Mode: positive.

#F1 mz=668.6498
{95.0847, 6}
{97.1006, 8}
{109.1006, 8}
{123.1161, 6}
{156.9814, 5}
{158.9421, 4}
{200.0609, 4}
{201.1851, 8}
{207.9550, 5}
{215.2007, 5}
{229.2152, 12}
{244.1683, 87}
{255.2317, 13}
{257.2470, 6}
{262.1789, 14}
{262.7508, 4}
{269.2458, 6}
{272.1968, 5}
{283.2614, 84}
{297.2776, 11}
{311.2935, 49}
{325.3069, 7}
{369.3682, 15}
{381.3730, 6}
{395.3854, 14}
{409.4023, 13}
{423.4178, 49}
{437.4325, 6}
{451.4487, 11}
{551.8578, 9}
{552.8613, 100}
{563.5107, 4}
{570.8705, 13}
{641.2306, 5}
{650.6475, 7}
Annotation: Likely formula C42H82O4 ([M+NH4]+, ion C42H86NO4+). (p = 0.88). It comes off at 4209 s.
Peaks:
- m/z 451.4487 C30H59O2+
- m/z 437.4325 C29H57O2+
- m/z 423.4178 C28H55O2+
- m/z 409.4023 C27H53O2+
- m/z 395.3854 C26H51O2+
- m/z 311.2935 C20H39O2+
- m/z 297.2776 C19H37O2+
- m/z 283.2614 C18H35O2+
- m/z 269.2458 C17H33O2+
- m/z 257.2470 C16H33O2+
- m/z 255.2317 C16H31O2+
- m/z 229.2152 C14H29O2+
- m/z 215.2007 C13H27O2+
- m/z 201.1851 C12H25O2+
- m/z 123.1161 C9H15+
- m/z 109.1006 C8H13+
- m/z 97.1006 C7H13+
- m/z 95.0847 C7H11+

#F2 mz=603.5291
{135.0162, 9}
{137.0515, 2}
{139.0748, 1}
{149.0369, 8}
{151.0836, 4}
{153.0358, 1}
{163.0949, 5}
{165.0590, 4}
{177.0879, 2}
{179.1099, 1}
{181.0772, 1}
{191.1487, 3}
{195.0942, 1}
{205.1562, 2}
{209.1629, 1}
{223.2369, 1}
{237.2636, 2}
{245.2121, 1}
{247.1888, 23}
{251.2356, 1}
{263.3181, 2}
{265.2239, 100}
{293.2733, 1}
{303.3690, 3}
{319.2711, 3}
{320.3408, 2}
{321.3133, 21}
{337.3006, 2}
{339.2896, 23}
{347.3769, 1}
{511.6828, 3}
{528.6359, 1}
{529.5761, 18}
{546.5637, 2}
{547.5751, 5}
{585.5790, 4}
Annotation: Best ion formula, uncertain: C39H71O4+. It comes off at 4237 s.

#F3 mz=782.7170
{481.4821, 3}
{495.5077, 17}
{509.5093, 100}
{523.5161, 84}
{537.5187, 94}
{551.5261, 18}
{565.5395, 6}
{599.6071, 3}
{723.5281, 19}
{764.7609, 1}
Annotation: Best ion formula, uncertain: C48H96NO6+. It comes off at 4200 s.

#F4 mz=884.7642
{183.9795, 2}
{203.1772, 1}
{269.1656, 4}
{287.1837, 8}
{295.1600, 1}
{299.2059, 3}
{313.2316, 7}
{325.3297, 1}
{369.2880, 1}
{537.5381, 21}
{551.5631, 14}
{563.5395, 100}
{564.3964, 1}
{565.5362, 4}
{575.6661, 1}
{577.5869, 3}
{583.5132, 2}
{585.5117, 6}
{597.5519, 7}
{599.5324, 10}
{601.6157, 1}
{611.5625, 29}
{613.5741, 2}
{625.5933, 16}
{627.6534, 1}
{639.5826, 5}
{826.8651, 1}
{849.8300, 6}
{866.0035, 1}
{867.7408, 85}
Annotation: Best ion formula, uncertain: C56H102NO6+. A better scan would help confirm this. (p = 0.78). It comes off at 4211 s.
Peaks:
- m/z 867.7408 C56H99O6+ (loss of NH3)
- m/z 611.5625 C41H73NO2+•
- m/z 563.5395 C37H71O3+
- m/z 537.5381 C39H69+
- m/z 287.1837 C15H27O5+

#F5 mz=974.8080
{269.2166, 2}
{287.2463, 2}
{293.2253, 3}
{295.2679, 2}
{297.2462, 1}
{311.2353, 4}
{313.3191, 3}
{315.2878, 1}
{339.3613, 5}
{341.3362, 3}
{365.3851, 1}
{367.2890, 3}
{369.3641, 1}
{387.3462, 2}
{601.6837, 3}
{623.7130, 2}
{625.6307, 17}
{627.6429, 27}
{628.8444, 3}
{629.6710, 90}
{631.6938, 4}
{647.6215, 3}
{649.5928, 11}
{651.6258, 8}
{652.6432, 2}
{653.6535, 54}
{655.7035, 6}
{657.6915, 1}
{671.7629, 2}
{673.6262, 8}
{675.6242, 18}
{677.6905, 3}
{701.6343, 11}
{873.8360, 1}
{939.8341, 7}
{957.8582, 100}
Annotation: Best ion formula, uncertain: C63H108NO6+. It comes off at 4225 s.

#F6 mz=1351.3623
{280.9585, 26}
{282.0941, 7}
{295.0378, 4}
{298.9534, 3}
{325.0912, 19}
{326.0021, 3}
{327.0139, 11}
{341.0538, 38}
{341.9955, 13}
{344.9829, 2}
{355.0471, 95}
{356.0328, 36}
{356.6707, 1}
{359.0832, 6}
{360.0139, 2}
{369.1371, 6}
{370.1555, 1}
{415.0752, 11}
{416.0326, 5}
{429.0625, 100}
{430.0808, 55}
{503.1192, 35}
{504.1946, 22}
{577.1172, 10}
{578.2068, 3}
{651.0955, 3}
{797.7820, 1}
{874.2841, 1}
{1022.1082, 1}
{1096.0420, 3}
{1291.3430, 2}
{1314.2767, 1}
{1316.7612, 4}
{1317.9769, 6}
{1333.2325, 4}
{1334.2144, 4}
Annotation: Reads as siloxane background ion. A better scan would help confirm this. (p = 0.93). It comes off at 4234 s.

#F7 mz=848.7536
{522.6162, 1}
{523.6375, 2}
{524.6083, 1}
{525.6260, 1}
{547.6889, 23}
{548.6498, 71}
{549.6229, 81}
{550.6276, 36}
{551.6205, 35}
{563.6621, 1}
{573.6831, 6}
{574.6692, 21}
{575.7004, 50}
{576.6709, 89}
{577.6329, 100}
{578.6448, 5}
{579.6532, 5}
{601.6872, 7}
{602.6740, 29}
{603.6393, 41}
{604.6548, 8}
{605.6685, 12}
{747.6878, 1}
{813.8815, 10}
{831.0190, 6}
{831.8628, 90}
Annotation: The ion is C53H100NO6+. The selected precursor is its M+2 isotope peak. It comes off at 4191 s.

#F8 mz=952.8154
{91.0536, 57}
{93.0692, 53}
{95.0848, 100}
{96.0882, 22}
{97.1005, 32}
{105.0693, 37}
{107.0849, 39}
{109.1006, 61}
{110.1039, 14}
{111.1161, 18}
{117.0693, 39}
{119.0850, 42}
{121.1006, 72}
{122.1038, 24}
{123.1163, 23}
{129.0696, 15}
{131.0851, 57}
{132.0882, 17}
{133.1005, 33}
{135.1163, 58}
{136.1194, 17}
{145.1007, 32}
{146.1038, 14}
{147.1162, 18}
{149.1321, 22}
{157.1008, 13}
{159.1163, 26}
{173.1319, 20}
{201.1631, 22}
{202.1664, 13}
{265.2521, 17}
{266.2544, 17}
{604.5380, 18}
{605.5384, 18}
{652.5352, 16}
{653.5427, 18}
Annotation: Best ion formula, uncertain: C61H108NO6+. It comes off at 4237 s.

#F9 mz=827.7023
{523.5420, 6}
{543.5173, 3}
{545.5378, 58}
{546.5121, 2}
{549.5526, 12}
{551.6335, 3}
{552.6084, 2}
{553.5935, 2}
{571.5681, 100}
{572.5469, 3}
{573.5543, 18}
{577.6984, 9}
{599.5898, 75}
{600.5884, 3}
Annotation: The ion is C51H96NaO6+. A better scan would help confirm this. It comes off at 4230 s.

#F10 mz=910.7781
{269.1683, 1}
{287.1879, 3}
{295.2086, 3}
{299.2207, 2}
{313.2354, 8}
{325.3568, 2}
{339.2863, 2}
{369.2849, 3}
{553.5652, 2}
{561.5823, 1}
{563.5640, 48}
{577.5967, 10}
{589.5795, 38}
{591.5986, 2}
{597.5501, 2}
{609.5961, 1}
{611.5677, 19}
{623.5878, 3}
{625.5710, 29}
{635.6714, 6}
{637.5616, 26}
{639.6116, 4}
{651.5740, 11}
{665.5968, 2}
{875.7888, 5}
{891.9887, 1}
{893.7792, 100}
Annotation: Best ion formula, uncertain: C58H104NO6+. (p = 0.79). It comes off at 4209 s.
Peaks:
- m/z 893.7792 C58H103NO5+•
- m/z 313.2354 C18H33O4+

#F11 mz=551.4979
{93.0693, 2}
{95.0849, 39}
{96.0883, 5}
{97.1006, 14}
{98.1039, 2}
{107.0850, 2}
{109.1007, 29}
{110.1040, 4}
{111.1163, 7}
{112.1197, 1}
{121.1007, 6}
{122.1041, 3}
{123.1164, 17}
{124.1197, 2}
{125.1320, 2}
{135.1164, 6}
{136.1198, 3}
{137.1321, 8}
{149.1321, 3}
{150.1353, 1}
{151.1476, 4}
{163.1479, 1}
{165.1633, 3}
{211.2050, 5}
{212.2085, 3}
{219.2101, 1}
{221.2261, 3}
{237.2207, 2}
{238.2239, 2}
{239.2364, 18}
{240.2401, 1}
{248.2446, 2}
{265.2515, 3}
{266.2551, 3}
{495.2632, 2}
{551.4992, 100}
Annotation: Best ion formula, uncertain: C35H67O4+. A better scan would help confirm this. (p = 0.59). It comes off at 4231 s.
Peaks:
- m/z 551.4992 C35H67O4+ precursor
- m/z 265.2515 C18H33O+
- m/z 239.2364 C16H31O+
- m/z 237.2207 C16H29O+
- m/z 221.2261 C16H29+
- m/z 211.2050 C14H27O+
- m/z 165.1633 C12H21+
- m/z 151.1476 C11H19+
- m/z 149.1321 C11H17+
- m/z 137.1321 C10H17+
- m/z 135.1164 C10H15+
- m/z 125.1320 C9H17+
- m/z 123.1164 C9H15+
- m/z 121.1007 C9H13+
- m/z 111.1163 C8H15+
- m/z 109.1007 C8H13+
- m/z 107.0850 C8H11+
- m/z 97.1006 C7H13+
- m/z 95.0849 C7H11+
- m/z 93.0693 C7H9+

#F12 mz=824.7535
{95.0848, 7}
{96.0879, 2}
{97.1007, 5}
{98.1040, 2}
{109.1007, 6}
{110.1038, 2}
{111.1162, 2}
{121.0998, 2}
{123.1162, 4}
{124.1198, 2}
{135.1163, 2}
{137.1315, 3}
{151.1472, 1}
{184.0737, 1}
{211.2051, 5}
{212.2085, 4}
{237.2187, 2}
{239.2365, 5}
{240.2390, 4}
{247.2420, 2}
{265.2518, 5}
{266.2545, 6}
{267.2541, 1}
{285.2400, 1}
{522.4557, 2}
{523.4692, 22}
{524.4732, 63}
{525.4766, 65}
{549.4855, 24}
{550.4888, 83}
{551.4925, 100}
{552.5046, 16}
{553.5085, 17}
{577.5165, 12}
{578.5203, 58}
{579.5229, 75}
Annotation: By mass alone: 109.1007 C8H13+, 95.0848 C7H11+. It comes off at 4228 s.

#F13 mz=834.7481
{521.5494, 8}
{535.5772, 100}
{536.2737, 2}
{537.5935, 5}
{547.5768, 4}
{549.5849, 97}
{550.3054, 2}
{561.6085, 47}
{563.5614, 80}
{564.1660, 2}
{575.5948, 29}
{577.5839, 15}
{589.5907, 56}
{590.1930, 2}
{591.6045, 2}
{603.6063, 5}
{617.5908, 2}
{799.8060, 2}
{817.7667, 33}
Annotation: Best ion formula, uncertain: C52H100NO6+. (p = 0.79). It comes off at 4208 s.
Peaks:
- m/z 603.6063 C41H79O2+
- m/z 589.5907 C40H77O2+
- m/z 537.5935 C37H77O+
- m/z 535.5772 C37H75O+

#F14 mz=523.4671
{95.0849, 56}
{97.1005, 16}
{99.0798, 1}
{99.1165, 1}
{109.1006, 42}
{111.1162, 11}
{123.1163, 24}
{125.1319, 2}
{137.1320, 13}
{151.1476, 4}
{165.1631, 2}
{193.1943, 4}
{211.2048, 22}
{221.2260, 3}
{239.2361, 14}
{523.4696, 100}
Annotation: Best ion formula, uncertain: C33H63O4+. It comes off at 4229 s.
Peaks:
- m/z 523.4696 C33H63O4+ precursor
- m/z 239.2361 C16H31O+
- m/z 221.2260 C16H29+
- m/z 211.2048 C14H27O+
- m/z 193.1943 C14H25+
- m/z 151.1476 C11H19+
- m/z 137.1320 C10H17+
- m/z 125.1319 C9H17+
- m/z 123.1163 C9H15+
- m/z 111.1162 C8H15+
- m/z 109.1006 C8H13+
- m/z 97.1005 C7H13+
- m/z 95.0849 C7H11+

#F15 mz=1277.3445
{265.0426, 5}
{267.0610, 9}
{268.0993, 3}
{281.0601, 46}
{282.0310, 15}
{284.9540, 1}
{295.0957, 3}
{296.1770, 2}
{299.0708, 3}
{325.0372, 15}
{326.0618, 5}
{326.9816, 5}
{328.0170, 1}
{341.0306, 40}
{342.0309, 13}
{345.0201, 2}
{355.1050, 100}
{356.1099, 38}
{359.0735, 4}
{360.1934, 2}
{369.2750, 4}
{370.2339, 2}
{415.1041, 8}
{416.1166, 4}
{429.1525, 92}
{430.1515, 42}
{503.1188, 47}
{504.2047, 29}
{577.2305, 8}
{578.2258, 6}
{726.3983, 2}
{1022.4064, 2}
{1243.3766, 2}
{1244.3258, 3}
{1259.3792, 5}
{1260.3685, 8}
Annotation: Reads as siloxane background ion. A better scan would help confirm this. (p = 0.93). It comes off at 4204 s.

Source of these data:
Organism or sample type: Homo sapiens
Acquired on: LTQ Orbitrap Velos
Preparation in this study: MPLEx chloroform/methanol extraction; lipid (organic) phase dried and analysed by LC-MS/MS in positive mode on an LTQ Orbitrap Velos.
Method: lipidomics, positive mode
Time: 3 hours
Material: Calu-3 2B4 cells
Treatment: icMERS-CoV infection
Title: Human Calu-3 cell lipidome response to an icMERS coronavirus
